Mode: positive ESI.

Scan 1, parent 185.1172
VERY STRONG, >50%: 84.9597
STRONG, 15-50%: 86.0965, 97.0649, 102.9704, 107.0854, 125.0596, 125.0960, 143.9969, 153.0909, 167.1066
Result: Mass differences fit H2O to 167.1066, CH4O to 153.0909, C2H4O2 to 125.0960. By mass alone: 125.0960 C8H13O+, 125.0596 C7H9O2+, 107.0854 C8H11+, 97.0649 C6H9O+. Retention time: 144 s.

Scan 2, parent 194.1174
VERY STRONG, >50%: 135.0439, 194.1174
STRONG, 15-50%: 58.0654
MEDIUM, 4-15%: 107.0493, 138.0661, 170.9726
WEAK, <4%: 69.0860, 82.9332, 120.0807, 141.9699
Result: Tentatively (4-carboxyphenyl)methyl-trimethylazanium, C[N+](C)(C)Cc1ccc(C(=O)O)cc1 or a related isomer (C11H16NO2, [M]+). Estimated probability 0.52. Retention time: 149 s.
Chance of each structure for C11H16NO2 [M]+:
- (4-carboxyphenyl)methyl-trimethylazanium, C[N+](C)(C)Cc1ccc(C(=O)O)cc1 0.34
- (3-carboxyphenyl)methyl-trimethylazanium, C[N+](C)(C)Cc1cccc(C(=O)O)c1 0.06
- other 0.60
Assigned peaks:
- 58.0654 C3H8N+
- 107.0493 C7H7O+ (C4H9NO lost)
- 120.0807 C8H10N+ (C3H6O2 lost)
- 135.0439 C8H7O2+ (C3H9N lost)
- 194.1174 C11H16NO2+ (precursor)

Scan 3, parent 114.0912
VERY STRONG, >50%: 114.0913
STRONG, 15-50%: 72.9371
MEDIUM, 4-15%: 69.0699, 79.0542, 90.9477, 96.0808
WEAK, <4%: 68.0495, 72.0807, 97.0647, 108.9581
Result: Ion formula C6H12NO+; adduct and structure open. May be an in-source fragment. Retention time: 149 s.

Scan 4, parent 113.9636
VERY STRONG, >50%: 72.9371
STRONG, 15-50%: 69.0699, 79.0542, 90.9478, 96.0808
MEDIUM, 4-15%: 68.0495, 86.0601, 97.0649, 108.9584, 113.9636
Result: Probably not a sample metabolite as such: iron adduct ion, FeC2H4NO+. Estimated probability 0.97. Retention time: 153 s.

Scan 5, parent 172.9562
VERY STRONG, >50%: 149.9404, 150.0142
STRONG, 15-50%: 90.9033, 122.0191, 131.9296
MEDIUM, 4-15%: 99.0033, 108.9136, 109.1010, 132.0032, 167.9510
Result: Probably not a sample metabolite as such: iron adduct ion, FeC4H6N2Cl+. Estimated probability 0.88. Retention time: 154 s.

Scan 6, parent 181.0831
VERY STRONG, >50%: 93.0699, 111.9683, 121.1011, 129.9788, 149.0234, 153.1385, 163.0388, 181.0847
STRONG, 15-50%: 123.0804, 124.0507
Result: By mass alone: 124.0507 C5H6N3O+. Retention time: 158 s.

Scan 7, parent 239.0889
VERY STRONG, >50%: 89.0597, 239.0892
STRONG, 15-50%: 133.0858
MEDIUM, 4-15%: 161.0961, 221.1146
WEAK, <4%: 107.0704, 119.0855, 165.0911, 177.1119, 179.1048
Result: C10H16NaO5+; most likely C10H16O5 as [M+Na]+. No structure assigned. A better scan would help confirm this. Estimated probability 0.87. Retention time: 167 s.
Assigned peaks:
- 89.0597 C4H9O2+
- 133.0858 C6H13O3+
- 239.0892 C10H16NaO5+ (precursor)

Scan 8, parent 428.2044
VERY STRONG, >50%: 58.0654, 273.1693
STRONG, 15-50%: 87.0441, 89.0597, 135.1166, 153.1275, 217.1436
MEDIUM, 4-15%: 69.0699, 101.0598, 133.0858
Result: Ranked ion formulas (unconfirmed): C17H35NO9P+ (100% of fragment height); C22H31NNaO6+ (100% of fragment height). Assuming C17H35NO9P+: fragment formulas: 273.1693 C14H25O5+, 217.1436 C11H21O4+, 153.1275 C10H17O+, 135.1166 C10H15+, 133.0858 C6H13O3+, 101.0598 C5H9O2+, 89.0597 C4H9O2+, 87.0441 C4H7O2+, 69.0699 C5H9+, 58.0654 C3H8N+. Retention time: 169 s.

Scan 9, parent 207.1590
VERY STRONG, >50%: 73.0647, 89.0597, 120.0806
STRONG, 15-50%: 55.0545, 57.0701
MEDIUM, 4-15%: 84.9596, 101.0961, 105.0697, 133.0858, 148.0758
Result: By mass alone: 133.0858 C6H13O3+, 120.0806 C8H10N+, 101.0961 C6H13O+, 89.0597 C4H9O2+, 73.0647 C4H9O+, 57.0701 C4H9+. Retention time: 171 s.

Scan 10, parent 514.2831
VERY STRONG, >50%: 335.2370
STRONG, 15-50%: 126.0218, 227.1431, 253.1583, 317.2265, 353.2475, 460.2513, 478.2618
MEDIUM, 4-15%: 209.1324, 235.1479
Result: Tentatively 7-oxo-taurodeoxycholate, CC(CCC(=O)NCCS(=O)(=O)O)C1CCC2C3C(=O)CC4CC(O)CCC4(C)C3CC(O)C12C (C26H43NO7S, [M+H]+). Estimated probability 0.54. Retention time: 175 s.
Chance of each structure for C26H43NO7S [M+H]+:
- 7-oxo-taurodeoxycholate, CC(CCC(=O)NCCS(=O)(=O)O)C1CCC2C3C(=O)CC4CC(O)CCC4(C)C3CC(O)C12C 0.54
- other 0.46
Assigned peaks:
- 126.0218 C2H8NO3S+
- 209.1324 C16H17+
- 227.1431 C16H19O+
- 235.1479 C18H19+
- 253.1583 C18H21O+
- 317.2265 C24H29+
- 335.2370 C24H31O+
- 353.2475 C24H33O2+
- 460.2513 C26H38NO4S+ (3 H2O lost)
- 478.2618 C26H40NO5S+ (2 H2O lost)

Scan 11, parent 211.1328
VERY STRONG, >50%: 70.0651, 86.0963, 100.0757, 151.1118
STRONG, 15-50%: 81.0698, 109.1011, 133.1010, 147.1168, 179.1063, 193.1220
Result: Mass differences fit H2O to 193.1220, CH4O to 179.1063, C2H4O2 to 151.1118, CH2O2 + H2O to 147.1168. By mass alone: 151.1118 C10H15O+, 147.1168 C11H15+, 133.1010 C10H13+, 109.1011 C8H13+, 86.0963 C5H12N+, 81.0698 C6H9+. Retention time: 178 s.

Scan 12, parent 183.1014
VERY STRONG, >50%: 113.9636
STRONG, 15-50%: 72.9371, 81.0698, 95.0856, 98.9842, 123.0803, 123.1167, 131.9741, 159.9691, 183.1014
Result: Ion formula C10H15O3+; adduct and structure open. A better scan would help confirm this. Much of the strong signal is not assigned to this ion. Retention time: 180 s.

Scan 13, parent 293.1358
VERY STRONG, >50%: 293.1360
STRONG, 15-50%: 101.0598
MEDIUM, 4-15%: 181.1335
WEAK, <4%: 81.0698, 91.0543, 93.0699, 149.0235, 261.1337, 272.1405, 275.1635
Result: Ion formula probably C14H22NaO5+. Estimated probability 0.57. Retention time: 182 s.
Assigned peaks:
- 81.0698 C6H9+
- 91.0543 C7H7+
- 93.0699 C7H9+
- 101.0598 C5H9O2+
- 149.0235 C8H5O3+
- 293.1360 C14H22NaO5+ (precursor)

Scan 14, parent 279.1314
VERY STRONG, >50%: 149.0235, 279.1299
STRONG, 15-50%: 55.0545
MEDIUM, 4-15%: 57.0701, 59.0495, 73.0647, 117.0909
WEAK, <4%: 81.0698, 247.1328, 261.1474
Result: By mass alone: 117.0909 C6H13O2+, 73.0647 C4H9O+, 59.0495 C3H7O+, 57.0701 C4H9+, 55.0545 C4H7+. Retention time: 182 s.

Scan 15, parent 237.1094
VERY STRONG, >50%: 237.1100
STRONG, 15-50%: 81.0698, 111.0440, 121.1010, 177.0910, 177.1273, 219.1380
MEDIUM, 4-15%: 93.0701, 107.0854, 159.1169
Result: Ion formula probably C11H18NaO4+. Another ion of the same compound would help confirm this. Estimated probability 0.74. Retention time: 184 s.
Assigned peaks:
- 81.0698 C6H9+
- 93.0701 C7H9+
- 107.0854 C8H11+
- 111.0440 C6H7O2+
- 177.0910 C11H13O2+ (H5NaO2 lost)
- 237.1100 C11H18NaO4+ (precursor)

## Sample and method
Organism or sample type: Labrenzia alba
Acquired on: Q Exactive Plus
Preparation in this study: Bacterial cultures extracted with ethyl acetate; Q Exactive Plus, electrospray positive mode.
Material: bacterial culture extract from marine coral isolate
Method: Q Exactive Plus, positive ESI
Extract: ethyl acetate
Dataset: 18 Bacterial Strains 03092020
